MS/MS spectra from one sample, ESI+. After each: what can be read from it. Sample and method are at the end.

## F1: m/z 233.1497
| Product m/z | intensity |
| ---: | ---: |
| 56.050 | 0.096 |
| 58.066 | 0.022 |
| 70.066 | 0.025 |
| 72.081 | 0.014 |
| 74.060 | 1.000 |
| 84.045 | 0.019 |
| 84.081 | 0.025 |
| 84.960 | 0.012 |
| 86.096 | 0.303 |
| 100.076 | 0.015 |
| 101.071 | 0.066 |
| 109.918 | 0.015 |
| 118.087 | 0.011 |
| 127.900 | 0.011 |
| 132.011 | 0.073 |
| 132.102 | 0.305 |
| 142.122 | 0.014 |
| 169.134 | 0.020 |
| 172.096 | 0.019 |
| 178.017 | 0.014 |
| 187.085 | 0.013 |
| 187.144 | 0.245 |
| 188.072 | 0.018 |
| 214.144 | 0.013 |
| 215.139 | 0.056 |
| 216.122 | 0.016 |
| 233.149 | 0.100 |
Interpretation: C10H21N2O4+; most likely C10H20N2O4 as [M+H]+. No structure assigned. Observed at 0.5 min.
Structure candidates for C10H20N2O4 [M+H]+, most likely first: Threonylleucine, CC(C)CC(NC(=O)C(N)C(C)O)C(=O)O: 0.30; Thr-Ile, CCC(C)C(NC(=O)C(N)C(C)O)C(=O)O: 0.10; other: 0.60
Fragment ions: 56.050 C3H6N+; 74.060 C3H8NO+; 86.096 C5H12N+; 101.071 C4H9N2O+; 132.102 C6H14NO2+; 187.144 C9H19N2O2+ loss of CH2O2; 215.139 C10H19N2O3+ loss of H2O; 233.149 precursor

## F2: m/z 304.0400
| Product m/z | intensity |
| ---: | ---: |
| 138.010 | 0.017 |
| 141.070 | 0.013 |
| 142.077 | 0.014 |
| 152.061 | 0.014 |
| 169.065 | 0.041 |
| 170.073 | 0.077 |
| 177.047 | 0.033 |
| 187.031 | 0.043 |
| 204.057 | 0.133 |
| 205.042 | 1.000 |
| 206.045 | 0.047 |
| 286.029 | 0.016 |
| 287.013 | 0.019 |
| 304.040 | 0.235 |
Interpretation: Probably not a sample metabolite as such: calcium adduct ion, CaC17H12O3+. Observed at 0.6 min.

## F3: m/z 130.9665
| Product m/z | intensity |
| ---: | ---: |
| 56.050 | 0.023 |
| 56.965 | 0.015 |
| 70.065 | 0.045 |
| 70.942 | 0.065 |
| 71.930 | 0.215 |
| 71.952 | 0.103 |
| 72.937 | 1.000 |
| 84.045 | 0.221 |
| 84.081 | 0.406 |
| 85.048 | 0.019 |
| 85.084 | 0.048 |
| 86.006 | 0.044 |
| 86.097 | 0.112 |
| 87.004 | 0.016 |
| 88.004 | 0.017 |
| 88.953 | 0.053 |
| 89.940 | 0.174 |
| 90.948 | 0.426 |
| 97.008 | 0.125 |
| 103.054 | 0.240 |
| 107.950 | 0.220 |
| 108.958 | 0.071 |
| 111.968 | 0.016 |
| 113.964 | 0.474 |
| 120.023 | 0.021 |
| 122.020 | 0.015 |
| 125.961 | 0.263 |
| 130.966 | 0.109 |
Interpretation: Reads as inorganic or metal-containing ion. Observed at 0.6 min.

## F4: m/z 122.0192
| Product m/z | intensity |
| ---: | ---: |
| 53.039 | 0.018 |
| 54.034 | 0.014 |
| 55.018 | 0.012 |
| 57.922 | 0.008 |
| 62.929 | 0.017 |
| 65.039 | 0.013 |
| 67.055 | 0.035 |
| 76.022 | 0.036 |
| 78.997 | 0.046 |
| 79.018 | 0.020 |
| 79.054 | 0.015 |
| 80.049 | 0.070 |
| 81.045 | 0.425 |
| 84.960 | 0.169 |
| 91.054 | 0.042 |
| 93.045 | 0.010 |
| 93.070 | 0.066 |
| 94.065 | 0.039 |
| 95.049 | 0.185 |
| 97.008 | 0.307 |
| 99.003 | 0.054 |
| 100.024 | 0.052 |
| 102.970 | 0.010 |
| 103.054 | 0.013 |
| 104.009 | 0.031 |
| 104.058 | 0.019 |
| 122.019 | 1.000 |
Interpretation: Unknown. Observed at 0.6 min.

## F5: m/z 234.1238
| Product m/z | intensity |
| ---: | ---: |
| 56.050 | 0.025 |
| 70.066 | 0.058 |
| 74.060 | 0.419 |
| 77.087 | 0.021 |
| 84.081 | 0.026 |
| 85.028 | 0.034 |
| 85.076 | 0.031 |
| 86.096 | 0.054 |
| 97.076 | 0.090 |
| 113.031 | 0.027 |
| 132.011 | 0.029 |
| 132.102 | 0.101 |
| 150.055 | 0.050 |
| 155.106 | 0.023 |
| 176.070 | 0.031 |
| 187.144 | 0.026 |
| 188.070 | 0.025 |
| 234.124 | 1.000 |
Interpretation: Ion formula probably C12H16N3O2+. The call may need more than this one scan. Observed at 0.6 min.
Fragment ions: 56.050 C3H6N+; 70.066 C4H8N+; 74.060 C3H8NO+; 84.081 C5H10N+; 85.028 C4H5O2+; 85.076 C4H9N2+; 86.096 C5H12N+; 97.076 C5H9N2+; 150.055 C8H8NO2+ loss of C4H8N2; 176.070 C10H10NO2+ loss of C2H6N2; 188.070 C11H10NO2+ loss of CH6N2; 234.124 precursor

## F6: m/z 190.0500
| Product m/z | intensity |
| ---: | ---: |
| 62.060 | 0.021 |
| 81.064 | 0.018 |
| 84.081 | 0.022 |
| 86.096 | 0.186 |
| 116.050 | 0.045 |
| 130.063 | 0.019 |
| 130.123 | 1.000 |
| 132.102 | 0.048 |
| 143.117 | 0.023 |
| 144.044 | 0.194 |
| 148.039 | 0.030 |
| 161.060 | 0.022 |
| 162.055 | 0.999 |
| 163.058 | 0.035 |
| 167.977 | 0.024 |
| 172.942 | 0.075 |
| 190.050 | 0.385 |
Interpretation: The ion is C10H8NO3+. Class: Quinolines and derivatives. Observed at 0.6 min.
Fragment ions: 116.050 C8H6N+ loss of C2H2O3; 144.044 C9H6NO+ loss of CH2O2; 162.055 C9H8NO2+ loss of CO; 190.050 precursor

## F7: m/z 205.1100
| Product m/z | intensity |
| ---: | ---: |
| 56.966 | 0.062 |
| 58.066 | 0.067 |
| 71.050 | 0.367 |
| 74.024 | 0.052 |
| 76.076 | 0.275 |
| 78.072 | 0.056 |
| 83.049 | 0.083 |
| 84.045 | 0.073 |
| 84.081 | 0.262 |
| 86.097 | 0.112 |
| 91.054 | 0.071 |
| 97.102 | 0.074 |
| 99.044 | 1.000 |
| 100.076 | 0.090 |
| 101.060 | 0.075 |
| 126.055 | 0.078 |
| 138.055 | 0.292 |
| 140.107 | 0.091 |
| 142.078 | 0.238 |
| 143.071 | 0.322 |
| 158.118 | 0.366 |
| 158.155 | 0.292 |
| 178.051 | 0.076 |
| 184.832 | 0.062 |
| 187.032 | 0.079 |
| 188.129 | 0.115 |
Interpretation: Fragments with one fitting formula: 140.107 C8H14NO+, 138.055 C7H8NO2+, 126.055 C6H8NO2+, 100.076 C5H10NO+, 97.102 C7H13+, 86.097 C5H12N+, 84.081 C5H10N+, 84.045 C4H6NO+, 83.049 C5H7O+, 76.076 C3H10NO+, 71.050 C4H7O+, 58.066 C3H8N+. Observed at 0.5 min.

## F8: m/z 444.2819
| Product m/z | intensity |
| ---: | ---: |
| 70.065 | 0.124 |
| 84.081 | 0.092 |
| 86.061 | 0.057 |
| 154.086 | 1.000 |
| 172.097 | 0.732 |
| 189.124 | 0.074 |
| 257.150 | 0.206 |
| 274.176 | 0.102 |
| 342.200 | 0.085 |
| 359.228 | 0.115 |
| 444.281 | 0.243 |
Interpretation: Fragments with one fitting formula: 172.097 C8H14NO3+, 154.086 C8H12NO2+, 86.061 C4H8NO+, 84.081 C5H10N+, 70.065 C4H8N+. Observed at 0.5 min.

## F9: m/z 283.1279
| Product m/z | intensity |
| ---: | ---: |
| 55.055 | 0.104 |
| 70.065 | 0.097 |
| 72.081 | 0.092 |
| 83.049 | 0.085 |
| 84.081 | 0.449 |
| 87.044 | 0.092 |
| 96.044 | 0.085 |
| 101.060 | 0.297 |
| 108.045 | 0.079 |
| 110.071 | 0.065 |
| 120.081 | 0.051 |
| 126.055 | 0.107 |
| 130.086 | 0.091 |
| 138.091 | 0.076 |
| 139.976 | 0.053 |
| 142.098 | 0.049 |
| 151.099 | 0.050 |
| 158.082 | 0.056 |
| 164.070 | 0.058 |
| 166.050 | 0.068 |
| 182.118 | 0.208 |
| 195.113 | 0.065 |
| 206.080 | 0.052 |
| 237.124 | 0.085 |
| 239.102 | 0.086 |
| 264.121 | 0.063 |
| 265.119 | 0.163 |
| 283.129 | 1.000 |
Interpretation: Ion formula probably C13H19N2O5+. This scan alone may not settle the call. Observed at 0.6 min.
Fragment ions: 55.055 C4H7+; 70.065 C4H8N+; 72.081 C4H10N+; 83.049 C5H7O+; 84.081 C5H10N+; 87.044 C4H7O2+; 96.044 C5H6NO+; 101.060 C5H9O2+; 108.045 C6H6NO+; 120.081 C8H10N+; 126.055 C6H8NO2+; 130.086 C6H12NO2+; 138.091 C8H12NO+; 151.099 C9H13NO+•; 158.082 C7H12NO3+; 164.070 C9H10NO2+; 166.050 C8H8NO3+; 182.118 C10H16NO2+; 195.113 C10H15N2O2+ loss of C3H4O3; 237.124 C12H17N2O3+ loss of CH2O2; 239.102 C11H15N2O4+ loss of C2H4O; 265.119 C13H17N2O4+ loss of H2O; 283.129 precursor

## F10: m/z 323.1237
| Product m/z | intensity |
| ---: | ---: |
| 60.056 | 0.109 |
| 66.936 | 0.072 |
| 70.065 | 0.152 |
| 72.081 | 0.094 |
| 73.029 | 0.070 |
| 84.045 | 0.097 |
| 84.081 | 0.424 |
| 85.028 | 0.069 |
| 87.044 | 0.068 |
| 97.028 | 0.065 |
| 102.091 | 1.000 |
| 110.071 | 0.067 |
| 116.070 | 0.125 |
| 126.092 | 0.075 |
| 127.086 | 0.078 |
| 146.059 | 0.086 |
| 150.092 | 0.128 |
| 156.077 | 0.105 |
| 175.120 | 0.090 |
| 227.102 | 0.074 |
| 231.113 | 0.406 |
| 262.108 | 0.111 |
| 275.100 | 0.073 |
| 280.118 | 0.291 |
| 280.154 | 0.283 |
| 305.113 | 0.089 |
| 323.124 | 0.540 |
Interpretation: Precursor loses HNCO to 280.118. Candidate ion formulas, none certain: C15H19N2O6+, score 0.84. The first would be C15H18N2O6 as [M+H]+. If C15H19N2O6+: main product ions: 305.113 C15H17N2O5+, 280.118 C14H18NO5+, 262.108 C14H16NO4+, 231.113 C13H15N2O2+, 227.102 C10H15N2O4+, 150.092 C9H12NO+, 146.059 C9H8NO+, 127.086 C6H11N2O+, 126.092 C7H12NO+, 116.070 C5H10NO2+, 102.091 C5H12NO+, 97.028 C5H5O2+, 87.044 C4H7O2+, 85.028 C4H5O2+, 84.081 C5H10N+, 84.045 C4H6NO+, 73.029 C3H5O2+, 72.081 C4H10N+, 70.065 C4H8N+. Observed at 0.6 min.

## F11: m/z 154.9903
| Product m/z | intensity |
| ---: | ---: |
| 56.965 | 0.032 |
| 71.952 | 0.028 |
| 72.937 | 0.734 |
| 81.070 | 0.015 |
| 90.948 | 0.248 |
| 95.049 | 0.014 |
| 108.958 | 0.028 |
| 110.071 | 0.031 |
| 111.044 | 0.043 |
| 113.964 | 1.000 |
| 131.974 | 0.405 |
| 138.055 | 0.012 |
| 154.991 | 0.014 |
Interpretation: Reads as inorganic or metal-containing ion. Observed at 0.6 min.

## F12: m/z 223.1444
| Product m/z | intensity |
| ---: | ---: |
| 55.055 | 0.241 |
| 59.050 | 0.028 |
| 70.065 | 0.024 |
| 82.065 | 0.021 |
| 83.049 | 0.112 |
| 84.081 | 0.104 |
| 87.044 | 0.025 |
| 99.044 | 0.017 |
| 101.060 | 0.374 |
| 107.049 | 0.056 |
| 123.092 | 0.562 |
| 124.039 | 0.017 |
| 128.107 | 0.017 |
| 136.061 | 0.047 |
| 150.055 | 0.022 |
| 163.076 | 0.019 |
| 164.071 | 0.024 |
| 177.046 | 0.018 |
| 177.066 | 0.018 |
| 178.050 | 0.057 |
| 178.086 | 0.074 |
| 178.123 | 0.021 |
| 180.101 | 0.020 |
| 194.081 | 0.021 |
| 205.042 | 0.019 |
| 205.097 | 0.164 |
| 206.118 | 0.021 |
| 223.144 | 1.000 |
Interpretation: Ion formula probably C12H19N2O2+. Observed at 0.5 min.
Fragment ions: 55.055 C4H7+; 59.050 C3H7O+; 70.065 C4H8N+; 83.049 C5H7O+; 84.081 C5H10N+; 87.044 C4H7O2+; 101.060 C5H9O2+; 107.049 C7H7O+; 123.092 C7H11N2+; 164.071 C9H10NO2+ loss of C3H9N; 178.086 C10H12NO2+ loss of C2H7N; 223.144 precursor

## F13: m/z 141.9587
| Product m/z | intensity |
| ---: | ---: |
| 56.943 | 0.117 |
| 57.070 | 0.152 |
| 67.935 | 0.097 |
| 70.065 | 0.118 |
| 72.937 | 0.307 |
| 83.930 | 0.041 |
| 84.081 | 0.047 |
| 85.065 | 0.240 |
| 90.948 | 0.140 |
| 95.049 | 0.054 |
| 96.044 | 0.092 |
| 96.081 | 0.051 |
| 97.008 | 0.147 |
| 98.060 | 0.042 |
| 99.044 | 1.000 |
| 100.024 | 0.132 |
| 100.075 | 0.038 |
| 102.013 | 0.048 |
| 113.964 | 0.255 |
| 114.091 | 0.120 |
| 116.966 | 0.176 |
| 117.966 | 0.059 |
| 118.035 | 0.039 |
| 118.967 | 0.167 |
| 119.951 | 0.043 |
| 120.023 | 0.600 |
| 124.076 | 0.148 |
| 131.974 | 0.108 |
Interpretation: Probably not a sample metabolite as such: iron adduct ion, FeC3H4NO2+. This scan alone may not settle the call. Observed at 0.6 min.

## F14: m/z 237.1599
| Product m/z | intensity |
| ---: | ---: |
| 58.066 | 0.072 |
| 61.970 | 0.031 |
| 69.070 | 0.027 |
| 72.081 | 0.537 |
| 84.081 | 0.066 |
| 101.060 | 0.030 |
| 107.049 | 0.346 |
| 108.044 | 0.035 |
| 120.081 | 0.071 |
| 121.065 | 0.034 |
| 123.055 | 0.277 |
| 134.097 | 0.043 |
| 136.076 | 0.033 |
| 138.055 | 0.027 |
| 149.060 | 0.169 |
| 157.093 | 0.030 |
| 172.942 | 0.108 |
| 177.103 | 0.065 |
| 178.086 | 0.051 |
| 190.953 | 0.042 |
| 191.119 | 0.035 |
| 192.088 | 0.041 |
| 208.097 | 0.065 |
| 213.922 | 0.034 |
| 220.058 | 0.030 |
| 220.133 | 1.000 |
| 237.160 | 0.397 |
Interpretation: [M+H]+ of C13H20N2O2; best candidate, uncertain: N-(4-aminobutyl)-3-(4-hydroxyphenyl)propanimidic acid, NCCCCNC(=O)CCc1ccc(O)cc1. Observed at 0.6 min.
Structure candidates for C13H20N2O2 [M+H]+, most likely first: N-(4-aminobutyl)-3-(4-hydroxyphenyl)propanimidic acid, NCCCCNC(=O)CCc1ccc(O)cc1: 0.61; N-(4-aminobutyl)-3-(2-hydroxyphenyl)propanamide, NCCCCNC(=O)CCc1ccccc1O: 0.04; other: 0.35
Fragment ions: 58.066 C3H8N+; 72.081 C4H10N+; 84.081 C5H10N+; 107.049 C7H7O+; 120.081 C8H10N+; 123.055 C6H7N2O+; 134.097 C9H12N+; 149.060 C9H9O2+ loss of C4H12N2; 177.103 C10H13N2O+ loss of C3H8O; 178.086 C10H12NO2+ loss of C3H9N; 220.133 C13H18NO2+ loss of NH3; 237.160 precursor

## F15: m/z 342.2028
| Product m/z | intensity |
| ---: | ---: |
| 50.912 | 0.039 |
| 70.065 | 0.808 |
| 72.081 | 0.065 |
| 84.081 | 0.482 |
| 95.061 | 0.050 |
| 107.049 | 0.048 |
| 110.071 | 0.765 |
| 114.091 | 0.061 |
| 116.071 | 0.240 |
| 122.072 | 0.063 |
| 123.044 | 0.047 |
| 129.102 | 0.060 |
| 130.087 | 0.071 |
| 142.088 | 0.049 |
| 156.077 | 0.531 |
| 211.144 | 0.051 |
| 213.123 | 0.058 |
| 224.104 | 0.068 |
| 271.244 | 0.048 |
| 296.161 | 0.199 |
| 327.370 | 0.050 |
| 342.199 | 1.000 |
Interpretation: Precursor loses C2H6O to 296.161. Fragments with one fitting formula: 156.077 C6H10N3O2+, 130.087 C6H12NO2+, 129.102 C6H13N2O+, 123.044 C7H7O2+, 116.071 C5H10NO2+, 110.071 C5H8N3+, 107.049 C7H7O+, 95.061 C5H7N2+, 84.081 C5H10N+, 72.081 C4H10N+, 70.065 C4H8N+. Candidate ion formulas, none certain: C16H28N3O5+, score 0.23. Observed at 0.5 min.

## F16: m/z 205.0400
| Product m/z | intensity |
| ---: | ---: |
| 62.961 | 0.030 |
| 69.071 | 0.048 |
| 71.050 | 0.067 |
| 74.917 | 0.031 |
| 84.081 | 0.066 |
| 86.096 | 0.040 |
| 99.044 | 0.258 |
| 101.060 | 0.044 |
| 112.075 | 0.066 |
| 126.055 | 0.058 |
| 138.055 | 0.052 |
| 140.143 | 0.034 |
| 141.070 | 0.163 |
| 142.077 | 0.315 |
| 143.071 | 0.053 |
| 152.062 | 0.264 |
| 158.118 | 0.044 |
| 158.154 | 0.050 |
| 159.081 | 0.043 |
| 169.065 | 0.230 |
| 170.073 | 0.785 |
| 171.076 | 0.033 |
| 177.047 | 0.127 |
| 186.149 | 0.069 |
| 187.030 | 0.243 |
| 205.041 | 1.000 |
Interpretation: C12H10ClO+; most likely C12H9ClO as [M+H]+. No structure assigned. Observed at 0.6 min.
Fragment ions: 71.050 C4H7O+; 141.070 C11H9+ loss of CHClO; 142.077 C11H10+•; 152.062 C12H8+•; 169.065 C12H9O+ loss of HCl; 170.073 C12H10O+•; 177.047 C11H10Cl+ loss of CO; 187.030 C12H8Cl+ loss of H2O; 205.041 precursor

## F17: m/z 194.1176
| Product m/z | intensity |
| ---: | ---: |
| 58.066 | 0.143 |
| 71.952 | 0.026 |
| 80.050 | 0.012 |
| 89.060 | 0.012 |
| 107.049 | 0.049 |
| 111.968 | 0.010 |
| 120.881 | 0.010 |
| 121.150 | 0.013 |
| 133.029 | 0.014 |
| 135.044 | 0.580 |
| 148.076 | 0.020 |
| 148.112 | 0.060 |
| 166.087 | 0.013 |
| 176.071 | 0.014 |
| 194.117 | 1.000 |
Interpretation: Tentatively (4-carboxyphenyl)methyl-trimethylazanium, C[N+](C)(C)Cc1ccc(C(=O)O)cc1 or a related isomer (C11H16NO2, [M]+). Observed at 0.6 min.
Structure candidates for C11H16NO2 [M]+, most likely first: (4-carboxyphenyl)methyl-trimethylazanium, C[N+](C)(C)Cc1ccc(C(=O)O)cc1: 0.49; (3-carboxyphenyl)methyl-trimethylazanium, C[N+](C)(C)Cc1cccc(C(=O)O)c1: 0.06; other: 0.45
Fragment ions: 58.066 C3H8N+; 107.049 C7H7O+ loss of C4H9NO; 135.044 C8H7O2+ loss of C3H9N; 148.112 C10H14N+ loss of CH2O2; 194.117 precursor

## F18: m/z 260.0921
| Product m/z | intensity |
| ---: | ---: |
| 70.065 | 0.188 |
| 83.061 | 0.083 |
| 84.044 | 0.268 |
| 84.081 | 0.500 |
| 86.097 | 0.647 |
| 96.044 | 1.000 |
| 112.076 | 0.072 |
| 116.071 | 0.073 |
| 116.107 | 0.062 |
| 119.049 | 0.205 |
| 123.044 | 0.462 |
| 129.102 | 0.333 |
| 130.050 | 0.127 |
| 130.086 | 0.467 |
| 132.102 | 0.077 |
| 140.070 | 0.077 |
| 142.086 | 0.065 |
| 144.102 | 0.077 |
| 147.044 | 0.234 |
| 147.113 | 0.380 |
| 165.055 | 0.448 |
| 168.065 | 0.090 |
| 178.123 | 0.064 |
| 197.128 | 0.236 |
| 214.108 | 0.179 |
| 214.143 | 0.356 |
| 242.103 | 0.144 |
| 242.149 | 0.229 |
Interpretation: Ion formula probably C14H14NO4+. Observed at 0.5 min.

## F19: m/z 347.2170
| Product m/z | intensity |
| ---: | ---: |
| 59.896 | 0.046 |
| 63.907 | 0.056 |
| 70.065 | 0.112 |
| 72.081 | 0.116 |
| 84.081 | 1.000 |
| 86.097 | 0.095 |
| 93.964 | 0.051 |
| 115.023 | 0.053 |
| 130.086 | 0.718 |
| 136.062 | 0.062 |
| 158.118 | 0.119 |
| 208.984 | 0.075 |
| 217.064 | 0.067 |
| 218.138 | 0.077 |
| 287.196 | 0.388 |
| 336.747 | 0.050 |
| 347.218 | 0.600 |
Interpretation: C16H31N2O6+; most likely C16H30N2O6 as [M+H]+. No structure assigned. Class: Carboxylic acids and derivatives. Observed at 0.6 min.
Fragment ions: 70.065 C4H8N+; 72.081 C4H10N+; 84.081 C5H10N+; 86.097 C5H12N+; 130.086 C6H12NO2+; 158.118 C8H16NO2+; 218.138 C10H20NO4+; 287.196 C14H27N2O4+ loss of C2H4O2; 347.218 precursor

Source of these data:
Sample origin: Mus musculus
Instrument: Q Exactive
Study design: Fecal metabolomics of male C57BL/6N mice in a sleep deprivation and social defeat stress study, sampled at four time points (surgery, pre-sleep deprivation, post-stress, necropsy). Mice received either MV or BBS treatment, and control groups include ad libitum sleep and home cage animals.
Preparation in this study: Stool extracted with methanol-water (1:1); LC-MS/MS on Q Exactive, C18 reverse phase column, positive mode, sulfa drug internal standards.
Extract: methanol-water (1:1)
Time: surgery
Latitude and longitude as deposited: 42.06 N, 87.67 W
Method: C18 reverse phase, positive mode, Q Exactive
Material: stool
Strain: C57BL/6N
Treatment: MV
Sleep: sleep deprivation
Dataset: ONR Primary - Stool
MassIVE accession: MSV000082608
